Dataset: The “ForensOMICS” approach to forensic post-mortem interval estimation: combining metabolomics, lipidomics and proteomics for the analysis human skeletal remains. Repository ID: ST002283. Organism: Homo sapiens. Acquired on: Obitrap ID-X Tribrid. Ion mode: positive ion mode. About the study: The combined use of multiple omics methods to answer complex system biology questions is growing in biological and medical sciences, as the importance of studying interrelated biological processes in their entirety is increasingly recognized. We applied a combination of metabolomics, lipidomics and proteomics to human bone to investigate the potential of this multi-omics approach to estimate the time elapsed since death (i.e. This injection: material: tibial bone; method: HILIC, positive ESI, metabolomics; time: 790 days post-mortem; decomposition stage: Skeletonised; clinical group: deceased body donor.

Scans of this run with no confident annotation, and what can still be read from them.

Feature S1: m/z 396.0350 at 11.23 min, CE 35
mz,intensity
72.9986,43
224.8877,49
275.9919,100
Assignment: Likely inorganic or metal-containing ion. A better scan would help confirm this.

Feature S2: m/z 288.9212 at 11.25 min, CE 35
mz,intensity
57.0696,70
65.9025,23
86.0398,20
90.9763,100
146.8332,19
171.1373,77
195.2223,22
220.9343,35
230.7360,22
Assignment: Formula: undetermined. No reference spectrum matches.

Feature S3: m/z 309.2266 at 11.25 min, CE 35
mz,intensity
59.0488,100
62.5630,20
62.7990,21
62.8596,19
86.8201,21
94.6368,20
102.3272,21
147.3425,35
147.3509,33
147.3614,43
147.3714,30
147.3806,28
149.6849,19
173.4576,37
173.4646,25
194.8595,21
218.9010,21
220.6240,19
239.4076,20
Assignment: Tentatively PPG (5), CC(O)COC(C)COC(C)COC(C)COC(C)CO (C15H32O6, [M+H]+). Some main peaks are unassigned, so the spectrum may be mixed.

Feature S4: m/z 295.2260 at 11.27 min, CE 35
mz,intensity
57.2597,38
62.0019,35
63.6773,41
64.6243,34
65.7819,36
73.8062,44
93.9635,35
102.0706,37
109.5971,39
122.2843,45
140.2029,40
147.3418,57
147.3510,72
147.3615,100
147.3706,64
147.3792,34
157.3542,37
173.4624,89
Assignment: Ion formula probably C18H31O3+. A better scan would help confirm this. Some main peaks are unassigned, so the spectrum may be mixed.

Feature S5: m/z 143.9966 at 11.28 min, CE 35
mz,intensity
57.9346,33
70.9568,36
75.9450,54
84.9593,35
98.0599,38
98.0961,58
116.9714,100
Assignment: Likely inorganic or metal-containing ion.

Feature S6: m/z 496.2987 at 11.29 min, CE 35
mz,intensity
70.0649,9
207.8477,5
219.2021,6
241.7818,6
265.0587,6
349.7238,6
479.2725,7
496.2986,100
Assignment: Ion formula probably C21H38N9O5+. A better scan would help confirm this.

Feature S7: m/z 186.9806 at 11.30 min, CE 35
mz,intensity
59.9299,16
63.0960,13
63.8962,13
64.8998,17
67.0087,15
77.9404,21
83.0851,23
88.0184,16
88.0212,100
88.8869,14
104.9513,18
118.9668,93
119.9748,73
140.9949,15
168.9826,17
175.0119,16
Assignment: Likely inorganic or metal-containing ion. A better scan would help confirm this. The spectrum may be mixed.

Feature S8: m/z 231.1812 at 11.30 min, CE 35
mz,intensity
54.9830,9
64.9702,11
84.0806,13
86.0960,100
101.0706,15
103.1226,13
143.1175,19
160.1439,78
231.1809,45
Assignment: Likely formula C10H22N4O2 ([M+H]+, ion C10H23N4O2+). Likely class: Carboxylic acids and derivatives.
Annotated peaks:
m/z 84.0806 C5H10N+
m/z 86.0960 C5H12N+
m/z 101.0706 C4H9N2O+
m/z 103.1226 C5H15N2+
m/z 143.1175 C7H15N2O+ (C3H8N2O lost)
m/z 160.1439 C7H18N3O+ (C3H5NO lost)
m/z 231.1809 C10H23N4O2+ (precursor)

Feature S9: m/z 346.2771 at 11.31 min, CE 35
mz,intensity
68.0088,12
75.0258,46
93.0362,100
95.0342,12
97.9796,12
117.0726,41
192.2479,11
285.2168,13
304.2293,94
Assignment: Precursor loses C3H6 to 304.2293. Tentative formulas, best first: C19H40NO2S+, score 0.22. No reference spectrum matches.

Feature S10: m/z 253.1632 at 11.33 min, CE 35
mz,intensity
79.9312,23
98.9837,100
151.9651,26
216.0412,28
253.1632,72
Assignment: Likely formula C10H22N4O2 ([M+Na]+, ion C10H22N4NaO2+). Likely class: Carboxylic acids and derivatives. Another ion of the same compound would help confirm this.

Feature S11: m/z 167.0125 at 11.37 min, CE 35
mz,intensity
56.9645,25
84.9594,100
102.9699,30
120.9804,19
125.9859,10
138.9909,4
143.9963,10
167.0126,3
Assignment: Likely inorganic or metal-containing ion.

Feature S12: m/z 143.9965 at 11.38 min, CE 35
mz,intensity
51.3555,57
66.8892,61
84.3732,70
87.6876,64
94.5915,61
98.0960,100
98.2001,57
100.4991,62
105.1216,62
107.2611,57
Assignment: Likely inorganic or metal-containing ion. A better scan would help confirm this.

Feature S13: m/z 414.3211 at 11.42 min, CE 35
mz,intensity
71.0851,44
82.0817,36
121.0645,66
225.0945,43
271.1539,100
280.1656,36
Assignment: The ion is C23H44NO5+. A better scan would help confirm this.
Candidates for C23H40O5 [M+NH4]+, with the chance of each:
8% CCCCCCC(C)(C)c1ccc(OCCOCCOCCOCCO)cc1
3% nonoxynol 4, CCCCCCCCCc1ccc(OCCOCCOCCOCCO)cc1
89% other
Annotated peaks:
m/z 71.0851 C5H11+
m/z 121.0645 C8H9O+
m/z 271.1539 C14H23O5+

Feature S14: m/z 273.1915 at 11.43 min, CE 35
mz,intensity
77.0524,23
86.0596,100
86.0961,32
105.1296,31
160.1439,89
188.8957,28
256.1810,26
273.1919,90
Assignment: Tentative formulas, best first: C12H25N4O3+, score 0.41. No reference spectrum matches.

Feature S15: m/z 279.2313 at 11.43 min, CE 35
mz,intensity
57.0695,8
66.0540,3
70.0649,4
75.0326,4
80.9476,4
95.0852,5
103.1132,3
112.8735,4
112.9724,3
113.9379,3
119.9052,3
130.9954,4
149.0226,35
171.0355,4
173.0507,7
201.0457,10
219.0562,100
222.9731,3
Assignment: Ion formula probably C18H31O2+. Another ion of the same compound would help confirm this. The spectrum may be mixed.

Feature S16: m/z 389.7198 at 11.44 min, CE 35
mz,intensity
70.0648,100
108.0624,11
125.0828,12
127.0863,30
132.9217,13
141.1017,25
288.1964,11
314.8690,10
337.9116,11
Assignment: Formula: undetermined. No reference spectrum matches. The spectrum may be mixed.

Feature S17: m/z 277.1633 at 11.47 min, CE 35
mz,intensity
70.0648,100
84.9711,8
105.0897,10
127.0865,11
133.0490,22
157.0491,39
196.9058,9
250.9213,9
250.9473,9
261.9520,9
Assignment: Formula: undetermined. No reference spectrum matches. The spectrum may be mixed.

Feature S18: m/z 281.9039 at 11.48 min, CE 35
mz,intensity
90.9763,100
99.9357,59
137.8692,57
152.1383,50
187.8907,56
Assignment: Likely inorganic or metal-containing ion.

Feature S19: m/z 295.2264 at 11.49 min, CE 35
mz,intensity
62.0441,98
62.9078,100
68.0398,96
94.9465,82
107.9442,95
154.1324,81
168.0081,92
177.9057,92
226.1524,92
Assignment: Ion formula probably C18H31O3+. A better scan would help confirm this. Some main peaks are unassigned, so the spectrum may be mixed.
